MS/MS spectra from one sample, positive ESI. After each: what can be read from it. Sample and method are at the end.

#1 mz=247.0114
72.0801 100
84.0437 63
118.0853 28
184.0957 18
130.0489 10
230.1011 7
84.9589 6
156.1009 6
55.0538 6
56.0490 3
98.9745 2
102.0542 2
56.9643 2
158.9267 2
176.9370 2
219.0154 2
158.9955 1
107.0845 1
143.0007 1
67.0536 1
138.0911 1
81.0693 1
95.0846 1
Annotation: Low-mass fragments fit 130.0489 C5H8NO3+, 84.0437 C4H6NO+, 55.0538 C4H7+. Commonly read as 84.0437 (glutamate or glutamine fragment), though other structures fit. Retention 298 s.

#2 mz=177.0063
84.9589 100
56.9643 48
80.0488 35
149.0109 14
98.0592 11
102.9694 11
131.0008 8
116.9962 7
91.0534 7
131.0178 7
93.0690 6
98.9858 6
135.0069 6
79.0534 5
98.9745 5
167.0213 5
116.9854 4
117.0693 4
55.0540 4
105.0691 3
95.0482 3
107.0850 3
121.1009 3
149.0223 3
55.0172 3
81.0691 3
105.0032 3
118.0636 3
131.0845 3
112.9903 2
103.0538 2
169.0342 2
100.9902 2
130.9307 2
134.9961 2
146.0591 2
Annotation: Probably not a sample metabolite as such: calcium adduct ion, CaC4H9O5+. Estimated probability 0.90. Retention 298 s.

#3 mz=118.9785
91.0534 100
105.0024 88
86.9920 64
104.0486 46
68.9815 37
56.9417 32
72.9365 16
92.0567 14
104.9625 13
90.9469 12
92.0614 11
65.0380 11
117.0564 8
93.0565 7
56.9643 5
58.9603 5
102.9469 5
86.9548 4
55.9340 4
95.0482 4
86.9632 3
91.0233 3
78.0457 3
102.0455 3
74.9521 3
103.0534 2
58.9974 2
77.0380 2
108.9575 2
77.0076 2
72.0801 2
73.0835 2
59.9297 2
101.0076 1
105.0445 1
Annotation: Probably not a sample metabolite as such: iron adduct ion, FeC2H7O2+. This scan alone may not settle the call. Estimated probability 0.95. Retention 298 s.

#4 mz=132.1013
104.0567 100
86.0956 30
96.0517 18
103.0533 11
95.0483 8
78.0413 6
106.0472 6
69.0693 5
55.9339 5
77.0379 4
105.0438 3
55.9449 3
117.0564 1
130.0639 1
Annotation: Ion formula C6H14NO2+; adduct and structure open. This scan alone may not settle the call. Some main peaks are unassigned, so the spectrum may be mixed. Retention 299 s.

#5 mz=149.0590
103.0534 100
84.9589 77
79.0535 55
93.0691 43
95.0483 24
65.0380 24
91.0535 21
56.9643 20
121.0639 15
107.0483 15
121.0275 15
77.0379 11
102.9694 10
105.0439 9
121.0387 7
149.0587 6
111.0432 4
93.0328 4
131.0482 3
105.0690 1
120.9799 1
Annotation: Likely formula C9H8O2 ([M+H]+, ion C9H9O2+). Estimated probability 0.89. Retention 299 s.
Peak assignments: m/z 149.0587 C9H9O2+ precursor; m/z 121.0639 C8H9O+ loss of CO; m/z 121.0275 C7H5O2+ loss of C2H4; m/z 107.0483 C7H7O+ loss of C2H2O; m/z 103.0534 C8H7+ loss of CH2O2; m/z 95.0483 C6H7O+ loss of C3H2O; m/z 93.0691 C7H9+ loss of C2O2; m/z 91.0535 C7H7+ loss of C2H2O2; m/z 79.0535 C6H7+ loss of C3H2O2; m/z 77.0379 C6H5+ loss of C3H4O2; m/z 65.0380 C5H5+ loss of C4H4O2
Chance of each structure: 3-Isochromanone, O=C1Cc2ccccc2CO1 as [M+H]+ 10%; 1,4a,5,5a-tetrahydrocyclopropa[f][2]benzofuran-3-one, O=C1OCC2=CC3CC3C=C12 as [M+H]+ 5%; 3-phenyloxetan-2-one, O=C1OCC1c1ccccc1 as [M+H]+ 5%; Tropic acid, O=C(O)C(CO)c1ccccc1 as [M+H-H2O]+ 4%; none of these 76%

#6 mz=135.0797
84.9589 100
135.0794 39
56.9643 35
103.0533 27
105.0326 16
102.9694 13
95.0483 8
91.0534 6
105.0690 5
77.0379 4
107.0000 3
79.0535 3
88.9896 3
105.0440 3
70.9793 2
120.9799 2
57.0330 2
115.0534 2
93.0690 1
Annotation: Likely formula C9H10O ([M+H]+, ion C9H11O+). Some main peaks are unassigned, so the spectrum may be mixed. Retention 299 s.

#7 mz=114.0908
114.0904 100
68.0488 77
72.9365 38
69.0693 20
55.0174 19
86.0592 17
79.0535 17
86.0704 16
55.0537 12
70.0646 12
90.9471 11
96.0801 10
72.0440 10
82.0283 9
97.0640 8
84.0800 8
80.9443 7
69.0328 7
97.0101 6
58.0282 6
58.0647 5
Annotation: Likely formula C6H11NO ([M+H]+, ion C6H12NO+). Estimated probability 0.75. Retention 299 s.
Peak assignments: m/z 114.0904 C6H12NO+ precursor; m/z 97.0640 C6H9O+ loss of NH3; m/z 96.0801 C6H10N+ loss of H2O; m/z 86.0592 C4H8NO+ loss of C2H4; m/z 84.0800 C5H10N+ loss of CH2O; m/z 79.0535 C6H7+ loss of H2O + NH3; m/z 72.0440 C3H6NO+ loss of C3H6; m/z 70.0646 C4H8N+ loss of C2H4O; m/z 69.0693 C5H9+ loss of CH3NO; m/z 69.0328 C4H5O+ loss of C2H7N; m/z 68.0488 C4H6N+ loss of C2H6O; m/z 58.0647 C3H8N+ loss of C3H4O; m/z 58.0282 C2H4NO+ loss of C4H8; m/z 55.0537 C4H7+ loss of C2H5NO; m/z 55.0174 C3H3O+ loss of C3H9N
Chance of each structure: Caprolactam, OC1=NCCCCC1 as [M+H]+ 45%; Aminocaproic acid, NCCCCCC(=O)O as [M+H-H2O]+ 4%; none of these 51%

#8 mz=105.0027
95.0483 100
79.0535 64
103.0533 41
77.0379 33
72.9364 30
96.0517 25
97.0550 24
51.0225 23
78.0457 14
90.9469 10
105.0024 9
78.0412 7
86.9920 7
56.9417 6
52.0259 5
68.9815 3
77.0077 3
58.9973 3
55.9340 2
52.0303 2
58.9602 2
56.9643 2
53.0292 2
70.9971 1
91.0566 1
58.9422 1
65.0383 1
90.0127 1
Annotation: Unassigned. Retention 299 s.

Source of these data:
Source: Homo sapiens
MS platform: Orbitrap Fusion Lumos
Material: plasma (NIST SRM 1950)
Extract: cold ethanol protein precipitation
Method: C18 HSS T3, positive mode
Dataset: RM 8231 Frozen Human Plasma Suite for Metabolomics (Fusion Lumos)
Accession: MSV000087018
